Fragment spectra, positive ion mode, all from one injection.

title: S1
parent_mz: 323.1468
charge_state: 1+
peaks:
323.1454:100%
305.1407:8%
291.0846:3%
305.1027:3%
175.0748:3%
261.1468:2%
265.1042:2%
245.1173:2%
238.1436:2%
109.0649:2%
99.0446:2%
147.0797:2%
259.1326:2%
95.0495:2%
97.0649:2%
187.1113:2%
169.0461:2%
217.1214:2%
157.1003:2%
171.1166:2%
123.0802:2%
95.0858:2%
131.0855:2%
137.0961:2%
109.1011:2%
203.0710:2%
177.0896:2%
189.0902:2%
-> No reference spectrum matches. No confident formula. Losses from the precursor: CH2O2 + H2O to 259.1326, C6H10O4 to 177.0896. Fragments with one fitting formula: 171.1166 C13H15+, 137.0961 C9H13O+, 131.0855 C10H11+, 109.1011 C8H13+, 109.0649 C7H9O+, 99.0446 C5H7O2+, 97.0649 C6H9O+, 95.0858 C7H11+, 95.0495 C6H7O+. tR 3.8 min.

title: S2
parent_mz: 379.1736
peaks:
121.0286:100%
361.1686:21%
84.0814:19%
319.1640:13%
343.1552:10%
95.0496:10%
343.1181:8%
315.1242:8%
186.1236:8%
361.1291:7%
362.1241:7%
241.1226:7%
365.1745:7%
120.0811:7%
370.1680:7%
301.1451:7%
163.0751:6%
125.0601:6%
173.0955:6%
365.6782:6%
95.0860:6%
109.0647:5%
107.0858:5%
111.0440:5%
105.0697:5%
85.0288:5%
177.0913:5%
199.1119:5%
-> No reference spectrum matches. No confident formula. Fragments with one fitting formula: 125.0601 C7H9O2+, 120.0811 C8H10N+, 111.0440 C6H7O2+, 109.0647 C7H9O+, 107.0858 C8H11+, 95.0860 C7H11+, 95.0496 C6H7O+, 84.0814 C5H10N+. Possible markers: 84.0814 (lysine or pipecolate immonium). tR 3.9 min.

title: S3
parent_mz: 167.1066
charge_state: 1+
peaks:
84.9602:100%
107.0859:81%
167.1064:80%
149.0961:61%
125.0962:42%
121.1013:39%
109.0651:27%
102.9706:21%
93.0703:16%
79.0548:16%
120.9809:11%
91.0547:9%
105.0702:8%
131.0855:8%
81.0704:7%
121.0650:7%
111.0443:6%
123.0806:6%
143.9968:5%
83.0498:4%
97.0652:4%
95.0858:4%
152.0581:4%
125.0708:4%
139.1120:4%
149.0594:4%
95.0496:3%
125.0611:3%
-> Ion formula C10H15O2+; adduct and structure open. tR 3.9 min.
Peak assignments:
m/z 167.1064 C10H15O2+ precursor
m/z 149.0961 C10H13O+
m/z 131.0855 C10H11+
m/z 125.0962 C8H13O+
m/z 123.0806 C8H11O+
m/z 121.1013 C9H13+
m/z 121.0650 C8H9O+
m/z 111.0443 C6H7O2+
m/z 109.0651 C7H9O+
m/z 107.0859 C8H11+
m/z 105.0702 C8H9+
m/z 93.0703 C7H9+
m/z 91.0547 C7H7+
m/z 83.0498 C5H7O+
m/z 81.0704 C6H9+
m/z 79.0548 C6H7+

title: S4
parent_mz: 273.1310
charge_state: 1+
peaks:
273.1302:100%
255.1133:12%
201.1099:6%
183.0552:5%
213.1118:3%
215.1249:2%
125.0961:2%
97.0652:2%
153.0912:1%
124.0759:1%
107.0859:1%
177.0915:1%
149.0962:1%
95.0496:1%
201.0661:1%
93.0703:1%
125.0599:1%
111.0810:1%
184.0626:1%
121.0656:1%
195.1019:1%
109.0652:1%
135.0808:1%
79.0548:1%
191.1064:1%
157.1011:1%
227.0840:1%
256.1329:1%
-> C11H22NaO6+; most likely C11H22O6 as [M+Na]+. No structure assigned. Another ion of the same compound would help confirm this. tR 4.0 min.
Peak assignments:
m/z 273.1302 C11H22NaO6+ precursor
m/z 215.1249 C9H20NaO4+
m/z 213.1118 C11H17O4+
m/z 201.1099 C8H18NaO4+
m/z 195.1019 C11H15O3+
m/z 177.0915 C11H13O2+
m/z 153.0912 C9H13O2+
m/z 149.0962 C10H13O+
m/z 135.0808 C9H11O+
m/z 125.0961 C8H13O+
m/z 125.0599 C7H9O2+
m/z 121.0656 C8H9O+
m/z 111.0810 C7H11O+
m/z 109.0652 C7H9O+
m/z 107.0859 C8H11+
m/z 97.0652 C6H9O+
m/z 95.0496 C6H7O+
m/z 93.0703 C7H9+
m/z 79.0548 C6H7+

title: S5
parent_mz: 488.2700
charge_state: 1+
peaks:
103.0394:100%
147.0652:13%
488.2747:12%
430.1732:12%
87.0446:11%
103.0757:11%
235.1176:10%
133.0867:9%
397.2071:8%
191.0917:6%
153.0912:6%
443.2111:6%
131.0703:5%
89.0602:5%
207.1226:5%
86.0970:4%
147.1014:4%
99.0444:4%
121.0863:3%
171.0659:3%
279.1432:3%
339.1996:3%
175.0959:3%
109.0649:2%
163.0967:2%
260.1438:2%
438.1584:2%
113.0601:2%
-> C20H42NO12+; most likely C20H38O12 as [M+NH4]+. No structure assigned. tR 4.0 min.
Peak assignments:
m/z 488.2747 C20H42NO12+ precursor
m/z 397.2071 C17H33O10+
m/z 235.1176 C10H19O6+
m/z 207.1226 C9H19O5+
m/z 191.0917 C8H15O5+
m/z 153.0912 C9H13O2+
m/z 147.0652 C6H11O4+
m/z 133.0867 C6H13O3+
m/z 131.0703 C6H11O3+
m/z 103.0757 C5H11O2+
m/z 103.0394 C4H7O3+
m/z 89.0602 C4H9O2+
m/z 87.0446 C4H7O2+
Candidates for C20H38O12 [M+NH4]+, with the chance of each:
0.15 CCOC(=O)COCCOCCOCCOCCOCCOCCOCCOCC(=O)O (in silico)
0.13 COC(=O)CCOCCOCCOCCOCCOCCOCCOCCOCC(=O)O
0.04 COC(=O)COCCOCCOCCOCCOCCOCCOCCOCC(=O)OC
0.03 CC(=O)OCCOCCOCCOCCOCCOCCOCCOCCOCC(=O)O
0.65 not listed

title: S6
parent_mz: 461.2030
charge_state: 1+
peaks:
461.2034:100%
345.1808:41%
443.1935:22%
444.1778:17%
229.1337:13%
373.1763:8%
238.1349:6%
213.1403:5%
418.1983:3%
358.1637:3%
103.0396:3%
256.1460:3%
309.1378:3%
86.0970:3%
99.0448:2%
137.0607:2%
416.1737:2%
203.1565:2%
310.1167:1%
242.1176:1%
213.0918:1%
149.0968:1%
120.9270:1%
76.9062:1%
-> C22H29N4O7+; most likely C22H28N4O7 as [M+H]+. No structure assigned. tR 4.1 min.
Peak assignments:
m/z 461.2034 C22H29N4O7+ precursor
m/z 444.1778 C22H26N3O7+
m/z 443.1935 C22H27N4O6+
m/z 418.1983 C21H28N3O6+
m/z 373.1763 C20H25N2O5+
m/z 345.1808 C19H25N2O4+
m/z 238.1349 C15H16N3+
m/z 229.1337 C14H17N2O+
m/z 137.0607 C8H9O2+
m/z 103.0396 C4H7O3+
m/z 99.0448 C5H7O2+
m/z 86.0970 C5H12N+

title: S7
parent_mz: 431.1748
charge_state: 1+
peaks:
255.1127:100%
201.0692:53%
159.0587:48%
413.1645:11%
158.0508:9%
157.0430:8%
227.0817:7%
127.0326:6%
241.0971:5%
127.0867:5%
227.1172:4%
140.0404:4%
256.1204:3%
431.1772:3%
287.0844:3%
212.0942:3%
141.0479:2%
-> Best ion formula, uncertain: C21H27N4O4S+. tR 4.1 min.
Peak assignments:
m/z 431.1772 C21H27N4O4S+ precursor
m/z 413.1645 C21H25N4O3S+
m/z 227.1172 C6H19N4O3S+
m/z 201.0692 C8H13N2O2S+
m/z 159.0587 C6H11N2OS+
m/z 157.0430 C6H9N2OS+
m/z 127.0867 C6H11N2O+
m/z 127.0326 C5H7N2S+

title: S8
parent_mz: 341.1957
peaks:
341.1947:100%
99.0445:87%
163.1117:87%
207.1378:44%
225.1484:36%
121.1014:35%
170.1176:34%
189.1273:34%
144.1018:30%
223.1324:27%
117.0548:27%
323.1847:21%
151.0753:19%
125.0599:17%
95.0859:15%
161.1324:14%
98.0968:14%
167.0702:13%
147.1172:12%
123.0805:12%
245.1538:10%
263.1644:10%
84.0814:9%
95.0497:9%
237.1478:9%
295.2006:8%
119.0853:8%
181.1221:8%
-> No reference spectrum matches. No confident formula. Losses from the precursor: C6H12O6 to 161.1324. Fragments with one fitting formula: 170.1176 C9H16NO2+, 163.1117 C11H15O+, 161.1324 C12H17+, 147.1172 C11H15+, 144.1018 C7H14NO2+, 125.0599 C7H9O2+, 123.0805 C8H11O+, 121.1014 C9H13+, 119.0853 C9H11+, 117.0548 C5H9O3+, 99.0445 C5H7O2+, 98.0968 C6H12N+, 95.0859 C7H11+, 95.0497 C6H7O+, 84.0814 C5H10N+. tR 4.3 min.

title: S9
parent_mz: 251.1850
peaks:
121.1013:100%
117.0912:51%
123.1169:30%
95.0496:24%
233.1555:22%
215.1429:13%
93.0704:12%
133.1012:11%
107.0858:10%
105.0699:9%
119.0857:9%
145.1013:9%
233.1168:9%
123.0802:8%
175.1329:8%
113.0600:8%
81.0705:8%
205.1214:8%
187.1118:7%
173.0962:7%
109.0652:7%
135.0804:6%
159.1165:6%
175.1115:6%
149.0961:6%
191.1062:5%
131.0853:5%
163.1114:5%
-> C12H27O5+; most likely C12H26O5 as [M+H]+. No structure assigned. A better scan would help confirm this. tR 4.5 min.
Peak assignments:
m/z 175.1329 C9H19O3+
m/z 163.1114 C11H15O+
m/z 149.0961 C10H13O+
m/z 135.0804 C9H11O+
m/z 133.1012 C10H13+
m/z 131.0853 C10H11+
m/z 123.1169 C9H15+
m/z 123.0802 C8H11O+
m/z 121.1013 C9H13+
m/z 119.0857 C9H11+
m/z 117.0912 C6H13O2+
m/z 113.0600 C6H9O2+
m/z 109.0652 C7H9O+
m/z 107.0858 C8H11+
m/z 105.0699 C8H9+
m/z 95.0496 C6H7O+
m/z 93.0704 C7H9+
m/z 81.0705 C6H9+
Candidates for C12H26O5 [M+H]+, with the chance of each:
0.26 CC(O)COCC(C)OC(C)COCC(C)O
0.16 Tetrapropylene glycol, CC(O)COC(C)COC(C)COC(C)CO
0.15 CC(O)COC(C)COCC(C)OCC(C)O
0.08 1-[2-[2-(2-hydroxypropoxy)propoxy]propoxy]propan-2-ol, CC(O)COCC(C)OCC(C)OCC(C)O
0.08 3-[3-[3-(3-hydroxypropoxy)propoxy]propoxy]propan-1-ol, OCCCOCCCOCCCOCCCO
0.27 not listed

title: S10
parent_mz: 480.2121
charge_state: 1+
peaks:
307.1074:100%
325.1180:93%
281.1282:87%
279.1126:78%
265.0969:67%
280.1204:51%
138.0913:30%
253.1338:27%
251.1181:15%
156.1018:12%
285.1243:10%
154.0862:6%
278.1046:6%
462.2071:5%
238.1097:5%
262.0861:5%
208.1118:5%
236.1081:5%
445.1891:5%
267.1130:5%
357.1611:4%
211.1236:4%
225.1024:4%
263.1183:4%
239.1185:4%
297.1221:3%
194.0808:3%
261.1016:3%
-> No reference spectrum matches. Candidate ion formulas, none certain: C26H30N3O6+ (95% of fragment height). Fragments with one fitting formula: 156.1018 C8H14NO2+, 154.0862 C8H12NO2+, 138.0913 C8H12NO+. tR 4.6 min.

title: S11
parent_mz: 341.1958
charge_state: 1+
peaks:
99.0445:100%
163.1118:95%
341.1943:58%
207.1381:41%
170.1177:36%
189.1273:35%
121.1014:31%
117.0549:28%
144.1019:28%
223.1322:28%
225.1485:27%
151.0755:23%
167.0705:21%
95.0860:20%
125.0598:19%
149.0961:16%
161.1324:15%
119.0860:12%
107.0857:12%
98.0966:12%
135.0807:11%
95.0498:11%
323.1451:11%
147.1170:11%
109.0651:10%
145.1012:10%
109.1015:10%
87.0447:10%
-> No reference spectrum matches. No confident formula. Losses from the precursor: C6H12O6 to 161.1324. Fragments with one fitting formula: 170.1177 C9H16NO2+, 163.1118 C11H15O+, 161.1324 C12H17+, 149.0961 C10H13O+, 147.1170 C11H15+, 145.1012 C11H13+, 144.1019 C7H14NO2+, 135.0807 C9H11O+, 125.0598 C7H9O2+, 121.1014 C9H13+, 119.0860 C9H11+, 117.0549 C5H9O3+, 109.1015 C8H13+, 109.0651 C7H9O+, 107.0857 C8H11+, 99.0445 C5H7O2+, 98.0966 C6H12N+, 95.0860 C7H11+, 95.0498 C6H7O+, 87.0447 C4H7O2+. tR 4.7 min.

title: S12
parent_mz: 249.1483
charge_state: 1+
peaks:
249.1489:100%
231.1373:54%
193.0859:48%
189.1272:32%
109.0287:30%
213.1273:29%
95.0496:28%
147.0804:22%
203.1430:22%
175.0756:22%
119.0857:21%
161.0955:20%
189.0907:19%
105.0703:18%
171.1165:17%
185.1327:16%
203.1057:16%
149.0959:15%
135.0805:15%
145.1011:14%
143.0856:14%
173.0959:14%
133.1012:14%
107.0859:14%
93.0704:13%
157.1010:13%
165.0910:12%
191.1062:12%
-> C15H21O3+; most likely C15H20O3 as [M+H]+. No structure assigned. tR 5.4 min.
Peak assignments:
m/z 249.1489 C15H21O3+ precursor
m/z 213.1273 C15H17O+
m/z 203.1430 C14H19O+
m/z 193.0859 C11H13O3+
m/z 191.1062 C12H15O2+
m/z 189.1272 C13H17O+
m/z 189.0907 C12H13O2+
m/z 185.1327 C14H17+
m/z 175.0756 C11H11O2+
m/z 173.0959 C12H13O+
m/z 171.1165 C13H15+
m/z 165.0910 C10H13O2+
m/z 161.0955 C11H13O+
m/z 157.1010 C12H13+
m/z 149.0959 C10H13O+
m/z 147.0804 C10H11O+
m/z 145.1011 C11H13+
m/z 143.0856 C11H11+
m/z 135.0805 C9H11O+
m/z 133.1012 C10H13+
m/z 119.0857 C9H11+
m/z 109.0287 C6H5O2+
m/z 107.0859 C8H11+
m/z 105.0703 C8H9+
m/z 95.0496 C6H7O+
m/z 93.0704 C7H9+

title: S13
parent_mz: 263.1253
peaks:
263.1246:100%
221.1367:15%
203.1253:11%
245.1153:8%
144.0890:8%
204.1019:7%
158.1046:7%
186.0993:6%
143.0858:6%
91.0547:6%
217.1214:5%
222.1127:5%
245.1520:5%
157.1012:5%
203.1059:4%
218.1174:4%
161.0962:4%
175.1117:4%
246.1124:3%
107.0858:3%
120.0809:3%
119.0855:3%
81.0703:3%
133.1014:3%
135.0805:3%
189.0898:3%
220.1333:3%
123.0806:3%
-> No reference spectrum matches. No confident formula. Losses from the precursor: H2O to 245.1153, CH2O2 to 217.1214. Fragments with one fitting formula: 135.0805 C9H11O+, 133.1014 C10H13+, 123.0806 C8H11O+, 120.0809 C8H10N+, 119.0855 C9H11+, 107.0858 C8H11+, 91.0547 C7H7+, 81.0703 C6H9+. Possible markers: 120.0809 (phenylalanine immonium), 91.0547 (benzyl or tropylium). tR 5.5 min.

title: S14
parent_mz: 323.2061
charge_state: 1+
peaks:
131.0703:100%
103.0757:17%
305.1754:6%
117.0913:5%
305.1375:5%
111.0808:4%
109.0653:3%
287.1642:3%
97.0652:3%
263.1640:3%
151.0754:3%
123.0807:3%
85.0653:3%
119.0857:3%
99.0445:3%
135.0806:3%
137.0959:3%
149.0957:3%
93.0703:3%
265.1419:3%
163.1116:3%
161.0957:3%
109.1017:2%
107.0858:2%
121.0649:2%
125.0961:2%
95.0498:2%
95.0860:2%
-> Best ion formula, uncertain: C15H31O7+. tR 5.5 min.
Peak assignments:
m/z 131.0703 C6H11O3+
m/z 117.0913 C6H13O2+
m/z 103.0757 C5H11O2+

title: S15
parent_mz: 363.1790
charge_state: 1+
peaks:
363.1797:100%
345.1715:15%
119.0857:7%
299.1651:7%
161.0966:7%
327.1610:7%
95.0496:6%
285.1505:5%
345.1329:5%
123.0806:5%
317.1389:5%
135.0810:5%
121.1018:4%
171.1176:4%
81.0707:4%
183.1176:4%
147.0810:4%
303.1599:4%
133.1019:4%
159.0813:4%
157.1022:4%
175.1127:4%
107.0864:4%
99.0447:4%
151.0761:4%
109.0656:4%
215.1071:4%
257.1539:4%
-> C20H27O6+; most likely C20H26O6 as [M+H]+. No structure assigned. tR 5.6 min.
Peak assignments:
m/z 363.1797 C20H27O6+ precursor
m/z 345.1715 C20H25O5+
m/z 317.1389 C18H21O5+
m/z 303.1599 C18H23O4+
m/z 299.1651 C19H23O3+
m/z 257.1539 C17H21O2+
m/z 215.1071 C14H15O2+
m/z 183.1176 C14H15+
m/z 175.1127 C12H15O+
m/z 171.1176 C13H15+
m/z 161.0966 C11H13O+
m/z 159.0813 C11H11O+
m/z 157.1022 C12H13+
m/z 151.0761 C9H11O2+
m/z 147.0810 C10H11O+
m/z 135.0810 C9H11O+
m/z 133.1019 C10H13+
m/z 123.0806 C8H11O+
m/z 121.1018 C9H13+
m/z 119.0857 C9H11+
m/z 109.0656 C7H9O+
m/z 107.0864 C8H11+
m/z 99.0447 C5H7O2+
m/z 95.0496 C6H7O+
m/z 81.0707 C6H9+

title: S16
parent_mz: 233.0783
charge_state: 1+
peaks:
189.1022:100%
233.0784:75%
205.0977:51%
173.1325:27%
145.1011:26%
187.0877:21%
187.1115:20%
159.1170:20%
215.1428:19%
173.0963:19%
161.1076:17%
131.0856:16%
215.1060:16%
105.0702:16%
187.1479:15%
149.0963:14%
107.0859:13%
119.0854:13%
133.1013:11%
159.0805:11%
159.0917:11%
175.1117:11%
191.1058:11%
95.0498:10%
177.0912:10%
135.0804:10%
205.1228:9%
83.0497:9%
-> Best ion formula, uncertain: C11H14NaO4+. Some main peaks are unassigned, so the spectrum may be mixed. tR 5.8 min.

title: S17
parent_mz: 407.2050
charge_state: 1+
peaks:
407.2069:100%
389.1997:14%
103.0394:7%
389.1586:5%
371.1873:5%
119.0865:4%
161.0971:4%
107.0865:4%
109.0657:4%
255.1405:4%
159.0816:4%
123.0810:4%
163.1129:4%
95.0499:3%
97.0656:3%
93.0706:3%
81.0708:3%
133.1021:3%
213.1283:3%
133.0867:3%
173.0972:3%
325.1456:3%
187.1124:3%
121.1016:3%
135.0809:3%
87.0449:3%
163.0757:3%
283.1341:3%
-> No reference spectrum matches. No confident formula. Fragments with one fitting formula: 135.0809 C9H11O+, 133.0867 C6H13O3+, 123.0810 C8H11O+, 121.1016 C9H13+, 103.0394 C4H7O3+, 97.0656 C6H9O+, 95.0499 C6H7O+, 93.0706 C7H9+. Possible markers: 133.0867 (polyethylene glycol unit). tR 5.8 min.

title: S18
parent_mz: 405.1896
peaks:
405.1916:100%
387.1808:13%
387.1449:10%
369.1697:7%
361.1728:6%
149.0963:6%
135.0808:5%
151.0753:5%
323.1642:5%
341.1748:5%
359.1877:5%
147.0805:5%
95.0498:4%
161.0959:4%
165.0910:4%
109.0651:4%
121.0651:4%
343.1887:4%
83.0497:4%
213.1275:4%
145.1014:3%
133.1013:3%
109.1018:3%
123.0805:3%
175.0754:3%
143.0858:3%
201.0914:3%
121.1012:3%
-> Best ion formula, uncertain: C22H29O7+. tR 5.8 min.
Peak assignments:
m/z 405.1916 C22H29O7+ precursor
m/z 387.1808 C22H27O6+
m/z 369.1697 C22H25O5+
m/z 341.1748 C21H25O4+
m/z 323.1642 C21H23O3+
m/z 213.1275 C15H17O+
m/z 201.0914 C13H13O2+
m/z 175.0754 C11H11O2+
m/z 165.0910 C10H13O2+
m/z 161.0959 C11H13O+
m/z 151.0753 C9H11O2+
m/z 149.0963 C10H13O+
m/z 147.0805 C10H11O+
m/z 145.1014 C11H13+
m/z 143.0858 C11H11+
m/z 135.0808 C9H11O+
m/z 133.1013 C10H13+
m/z 123.0805 C8H11O+
m/z 121.1012 C9H13+
m/z 121.0651 C8H9O+
m/z 109.1018 C8H13+
m/z 109.0651 C7H9O+
m/z 95.0498 C6H7O+
m/z 83.0497 C5H7O+

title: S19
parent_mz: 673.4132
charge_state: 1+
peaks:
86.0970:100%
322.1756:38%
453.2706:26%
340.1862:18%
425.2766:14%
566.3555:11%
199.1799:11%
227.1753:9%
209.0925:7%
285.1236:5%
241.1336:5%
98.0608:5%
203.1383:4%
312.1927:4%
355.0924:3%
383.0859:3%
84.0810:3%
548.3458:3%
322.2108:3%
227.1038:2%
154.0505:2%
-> C31H57N6O10+; most likely C31H56N6O10 as [M+H]+. No structure assigned. A better scan would help confirm this. tR 6.0 min.
Peak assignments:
m/z 566.3555 C28H48N5O7+
m/z 285.1236 C16H17N2O3+
m/z 241.1336 C15H17N2O+
m/z 227.1753 C12H23N2O2+
m/z 209.0925 C10H13N2O3+
m/z 199.1799 C11H23N2O+
m/z 98.0608 C5H8NO+
m/z 86.0970 C5H12N+

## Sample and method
Source given for the study: environmental samples
Instrument: Q Exactive
Preparation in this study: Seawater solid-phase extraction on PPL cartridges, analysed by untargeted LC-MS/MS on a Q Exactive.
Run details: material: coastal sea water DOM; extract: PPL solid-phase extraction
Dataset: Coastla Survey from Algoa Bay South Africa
